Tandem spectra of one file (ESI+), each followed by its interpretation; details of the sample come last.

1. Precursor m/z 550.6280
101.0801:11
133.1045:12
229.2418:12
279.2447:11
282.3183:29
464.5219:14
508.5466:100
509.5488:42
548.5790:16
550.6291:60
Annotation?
Best ion formula, uncertain: C38H80N+. Much of the strong signal is not assigned to this ion. Eluted at 13.1 min.

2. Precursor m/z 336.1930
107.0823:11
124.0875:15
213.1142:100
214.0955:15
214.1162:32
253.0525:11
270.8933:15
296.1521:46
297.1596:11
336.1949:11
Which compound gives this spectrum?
Best ion formula, uncertain: C18H22N7+. Eluted at 13.3 min.

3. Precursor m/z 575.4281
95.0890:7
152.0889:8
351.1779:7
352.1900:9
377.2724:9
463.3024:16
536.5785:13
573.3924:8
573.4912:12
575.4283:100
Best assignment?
Best ion formula, uncertain: C33H60NaO6+. A better scan would help confirm this. Eluted at 12.0 min.

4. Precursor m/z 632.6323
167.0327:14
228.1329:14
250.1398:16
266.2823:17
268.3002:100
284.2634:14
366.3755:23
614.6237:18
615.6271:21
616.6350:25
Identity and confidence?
Best ion formula, uncertain: C42H82NO2+. Eluted at 12.5 min.

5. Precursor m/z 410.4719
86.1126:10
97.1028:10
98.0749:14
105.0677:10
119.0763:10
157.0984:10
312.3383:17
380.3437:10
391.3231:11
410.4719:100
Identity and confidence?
Best ion formula, uncertain: C28H60N+. A better scan would help confirm this. Eluted at 11.7 min.

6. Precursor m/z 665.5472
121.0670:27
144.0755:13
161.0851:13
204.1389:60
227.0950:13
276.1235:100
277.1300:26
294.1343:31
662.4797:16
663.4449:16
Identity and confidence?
No annotation. Eluted at 12.1 min.

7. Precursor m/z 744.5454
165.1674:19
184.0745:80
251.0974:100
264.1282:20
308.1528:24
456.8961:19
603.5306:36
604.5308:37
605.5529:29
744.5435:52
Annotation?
No annotation. Eluted at 11.7 min.

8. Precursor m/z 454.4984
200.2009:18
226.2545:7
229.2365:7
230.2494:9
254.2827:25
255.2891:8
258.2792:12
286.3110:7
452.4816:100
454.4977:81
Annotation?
Ion formula C30H64NO+; adduct and structure open. Eluted at 12.0 min.

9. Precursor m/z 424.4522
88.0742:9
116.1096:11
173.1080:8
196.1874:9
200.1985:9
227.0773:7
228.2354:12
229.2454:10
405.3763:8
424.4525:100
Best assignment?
Best ion formula, uncertain: C28H58NO+. A better scan would help confirm this. Eluted at 12.8 min.

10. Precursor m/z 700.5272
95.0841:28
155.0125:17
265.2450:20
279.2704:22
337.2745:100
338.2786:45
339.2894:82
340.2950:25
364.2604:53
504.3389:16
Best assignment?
Tentatively the lipid PE O-34:3 (C39H74NO7P, [M+H]+). Confidence 0.51. Eluted at 12.6 min.
Peaks: 337.2745: C21H37O3+; 339.2894: C21H39O3+; 364.2604: C18H39NO4P+

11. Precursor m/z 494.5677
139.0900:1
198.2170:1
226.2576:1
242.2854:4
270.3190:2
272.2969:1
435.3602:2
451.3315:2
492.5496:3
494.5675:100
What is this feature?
Best ion formula, uncertain: C34H72N+. A better scan would help confirm this. Eluted at 12.2 min.

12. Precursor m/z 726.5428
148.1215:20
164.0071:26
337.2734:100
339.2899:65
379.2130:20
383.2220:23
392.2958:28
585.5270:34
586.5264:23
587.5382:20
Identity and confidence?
Best ion formula, uncertain: C41H77NO7P+. Likely class: Glycerophospholipids. Confidence 0.81. Eluted at 11.8 min.
Peaks: 337.2734: C21H37O3+; 339.2899: C21H39O3+; 383.2220: C24H31O4+; 392.2958: C27H38NO+; 585.5270: C39H69O3+; 587.5382: C39H71O3+

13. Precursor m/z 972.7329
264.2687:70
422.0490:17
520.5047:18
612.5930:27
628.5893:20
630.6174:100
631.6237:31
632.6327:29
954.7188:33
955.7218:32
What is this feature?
Likely formula C54H101NO13 ([M+H]+, ion C54H102NO13+). Eluted at 13.3 min.

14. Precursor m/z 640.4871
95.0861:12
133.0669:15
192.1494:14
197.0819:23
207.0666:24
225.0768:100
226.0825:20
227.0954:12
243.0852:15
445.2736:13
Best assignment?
Fragments with one fitting formula: 95.0861 C7H11+. Eluted at 11.7 min.

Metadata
Organism listed for the study: Pseudomonas aeruginosa group
Acquired on: maXis
Study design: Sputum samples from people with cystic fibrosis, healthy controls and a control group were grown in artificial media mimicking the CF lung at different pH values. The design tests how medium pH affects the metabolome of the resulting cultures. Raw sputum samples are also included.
Material: sputum (uncultured)
Project: WinCF pH Experiments
MassIVE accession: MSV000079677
